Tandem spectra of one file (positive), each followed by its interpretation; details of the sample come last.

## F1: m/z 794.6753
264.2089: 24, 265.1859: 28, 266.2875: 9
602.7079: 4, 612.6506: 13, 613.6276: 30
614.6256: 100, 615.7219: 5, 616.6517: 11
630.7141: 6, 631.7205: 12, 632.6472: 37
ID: A weak lead: HexCer 42:2;O2, C48H91NO8, [M+H-H2O]+. The selected precursor is its M+2 isotope peak. It comes off at 3648 s.

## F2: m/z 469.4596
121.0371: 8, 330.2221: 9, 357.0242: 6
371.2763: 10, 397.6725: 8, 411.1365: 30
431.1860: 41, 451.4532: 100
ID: Best ion formula, uncertain: C30H61O3+. This scan alone may not settle the call. It comes off at 3654 s.

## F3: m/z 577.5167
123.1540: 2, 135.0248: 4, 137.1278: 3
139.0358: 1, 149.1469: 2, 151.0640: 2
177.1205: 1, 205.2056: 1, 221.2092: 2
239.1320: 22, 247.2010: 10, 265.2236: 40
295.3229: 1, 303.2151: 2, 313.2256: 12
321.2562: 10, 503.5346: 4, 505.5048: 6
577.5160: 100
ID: Best ion formula, uncertain: C37H69O4+. This scan alone may not settle the call. It comes off at 3655 s.

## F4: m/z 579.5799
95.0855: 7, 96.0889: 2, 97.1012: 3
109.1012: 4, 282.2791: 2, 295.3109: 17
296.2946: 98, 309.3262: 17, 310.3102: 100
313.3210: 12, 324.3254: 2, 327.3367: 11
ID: [M+H]+ of C37H74N2O2; probably N-[2-(heptadecanoylamino)ethyl]octadecanamide, CCCCCCCCCCCCCCCCCC(=O)NCCNC(=O)CCCCCCCCCCCCCCCC or a near isomer. Class: Fatty Acyls. It comes off at 3655 s.
Candidates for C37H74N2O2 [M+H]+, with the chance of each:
- N-[2-(heptadecanoylamino)ethyl]octadecanamide, CCCCCCCCCCCCCCCCCC(=O)NCCNC(=O)CCCCCCCCCCCCCCCC (0.74)
- something else (0.26)
Annotated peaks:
- 327.3367 = C20H43N2O+
- 313.3210 = C19H41N2O+
- 310.3102 = C20H40NO+
- 309.3262 = C20H41N2+
- 296.2946 = C19H38NO+
- 295.3109 = C19H39N2+
- 109.1012 = C8H13+
- 95.0855 = C7H11+

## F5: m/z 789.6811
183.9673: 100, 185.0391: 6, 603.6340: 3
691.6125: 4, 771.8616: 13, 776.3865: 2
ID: Best ion formula, uncertain: C45H94N2O6P+. It comes off at 3659 s.

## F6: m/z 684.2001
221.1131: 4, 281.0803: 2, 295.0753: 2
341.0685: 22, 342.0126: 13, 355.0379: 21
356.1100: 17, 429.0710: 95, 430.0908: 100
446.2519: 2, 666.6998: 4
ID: Likely siloxane background ion. This scan alone may not settle the call. It comes off at 3661 s.

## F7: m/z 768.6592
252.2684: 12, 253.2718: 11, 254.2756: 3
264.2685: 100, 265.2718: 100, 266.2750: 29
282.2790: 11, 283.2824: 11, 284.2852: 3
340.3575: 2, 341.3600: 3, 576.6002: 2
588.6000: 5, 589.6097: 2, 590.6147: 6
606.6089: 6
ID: Best ion formula, uncertain: C46H88NO7+. The selected precursor is its M+2 isotope peak. It comes off at 3661 s.

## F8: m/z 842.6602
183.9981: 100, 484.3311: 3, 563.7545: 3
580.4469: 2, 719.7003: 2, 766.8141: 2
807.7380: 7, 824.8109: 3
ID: The ion is C48H93NO8P+. This scan alone may not settle the call. Some main peaks are unassigned, so the spectrum may be mixed. It comes off at 3665 s.

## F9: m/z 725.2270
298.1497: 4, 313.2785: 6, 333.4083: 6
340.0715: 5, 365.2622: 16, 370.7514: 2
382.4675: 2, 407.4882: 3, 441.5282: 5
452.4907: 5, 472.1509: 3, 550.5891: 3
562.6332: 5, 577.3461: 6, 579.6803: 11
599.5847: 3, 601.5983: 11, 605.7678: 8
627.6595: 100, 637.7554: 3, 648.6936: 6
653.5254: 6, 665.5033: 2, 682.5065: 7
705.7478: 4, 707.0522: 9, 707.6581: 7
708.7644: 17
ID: Best ion formula, uncertain: C33H41O18+. This scan alone may not settle the call. Some main peaks are unassigned, so the spectrum may be mixed. It comes off at 3667 s.

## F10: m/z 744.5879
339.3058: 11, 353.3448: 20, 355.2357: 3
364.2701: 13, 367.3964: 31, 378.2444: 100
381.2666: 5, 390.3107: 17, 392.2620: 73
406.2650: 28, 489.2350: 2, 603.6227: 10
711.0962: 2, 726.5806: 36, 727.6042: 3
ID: Best ion formula, uncertain: C42H83NO7P+. This scan alone may not settle the call. It comes off at 3669 s.

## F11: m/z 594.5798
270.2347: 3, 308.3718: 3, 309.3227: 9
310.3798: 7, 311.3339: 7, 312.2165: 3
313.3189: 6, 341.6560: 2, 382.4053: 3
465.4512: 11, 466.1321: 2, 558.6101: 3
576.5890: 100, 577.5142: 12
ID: Best ion formula, uncertain: C38H76NO3+. Some main peaks are unassigned, so the spectrum may be mixed. It comes off at 3671 s.

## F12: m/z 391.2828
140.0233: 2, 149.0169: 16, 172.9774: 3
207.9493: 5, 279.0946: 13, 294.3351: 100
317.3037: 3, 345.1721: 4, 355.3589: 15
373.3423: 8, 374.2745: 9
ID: Best ion formula, uncertain: C24H39O4+. This scan alone may not settle the call. Some main peaks are unassigned, so the spectrum may be mixed. It comes off at 3671 s.

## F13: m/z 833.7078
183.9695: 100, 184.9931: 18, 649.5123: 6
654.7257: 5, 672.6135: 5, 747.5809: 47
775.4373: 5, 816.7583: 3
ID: Best ion formula, uncertain: C47H98N2O7P+. This scan alone may not settle the call. It comes off at 3674 s.

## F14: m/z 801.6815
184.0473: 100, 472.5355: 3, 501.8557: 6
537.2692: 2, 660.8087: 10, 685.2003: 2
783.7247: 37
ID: Best ion formula, uncertain: C46H94N2O6P+. It comes off at 3674 s.

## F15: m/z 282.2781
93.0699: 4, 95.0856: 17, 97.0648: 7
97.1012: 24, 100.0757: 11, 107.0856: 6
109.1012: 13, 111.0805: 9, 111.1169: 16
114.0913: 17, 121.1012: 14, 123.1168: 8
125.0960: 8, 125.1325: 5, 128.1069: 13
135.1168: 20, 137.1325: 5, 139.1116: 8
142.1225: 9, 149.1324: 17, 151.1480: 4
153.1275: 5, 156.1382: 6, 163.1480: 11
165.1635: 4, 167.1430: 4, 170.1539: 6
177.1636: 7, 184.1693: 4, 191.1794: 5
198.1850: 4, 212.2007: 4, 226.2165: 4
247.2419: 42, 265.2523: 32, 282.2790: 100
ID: A weak lead: FA 18:1 amide, C18H35NO, [M+H]+. It comes off at 3674 s.
Annotated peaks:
- 282.2790 = precursor
- 265.2523 = C18H33O+ (NH3 lost)
- 247.2419 = C18H31+ (H2O + NH3 lost)
- 226.2165 = C14H28NO+ (C4H8 lost)
- 212.2007 = C13H26NO+ (C5H10 lost)
- 198.1850 = C12H24NO+ (C6H12 lost)
- 184.1693 = C11H22NO+ (C7H14 lost)
- 170.1539 = C10H20NO+
- 167.1430 = C11H19O+
- 165.1635 = C12H21+
- 156.1382 = C9H18NO+
- 153.1275 = C10H17O+
- 151.1480 = C11H19+
- 149.1324 = C11H17+
- 142.1225 = C8H16NO+
- 139.1116 = C9H15O+
- 137.1325 = C10H17+
- 135.1168 = C10H15+
- 128.1069 = C7H14NO+
- 125.1325 = C9H17+
- 125.0960 = C8H13O+
- 123.1168 = C9H15+
- 121.1012 = C9H13+
- 114.0913 = C6H12NO+
- 111.1169 = C8H15+
- 111.0805 = C7H11O+
- 109.1012 = C8H13+
- 107.0856 = C8H11+
- 100.0757 = C5H10NO+
- 97.1012 = C7H13+
- 97.0648 = C6H9O+
- 95.0856 = C7H11+
- 93.0699 = C7H9+

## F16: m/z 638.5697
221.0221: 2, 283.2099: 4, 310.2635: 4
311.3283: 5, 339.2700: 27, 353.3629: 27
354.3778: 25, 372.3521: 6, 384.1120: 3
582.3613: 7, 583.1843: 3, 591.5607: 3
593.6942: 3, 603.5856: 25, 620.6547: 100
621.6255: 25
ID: Best ion formula, uncertain: C39H76NO5+. This scan alone may not settle the call. Some main peaks are unassigned, so the spectrum may be mixed. It comes off at 3675 s.

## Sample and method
Organism: Mus musculus
Mass spectrometer: LTQ Orbitrap Velos
Extract: MPLEx chloroform/methanol, lipid phase
Method: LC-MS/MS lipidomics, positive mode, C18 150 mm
Treatment: wild-type West Nile virus
Material: brain cortex
Strain: C57BL/6J
Time: 6 days
Study: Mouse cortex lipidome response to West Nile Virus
Tags: omics, lipidomics, WNV
MassIVE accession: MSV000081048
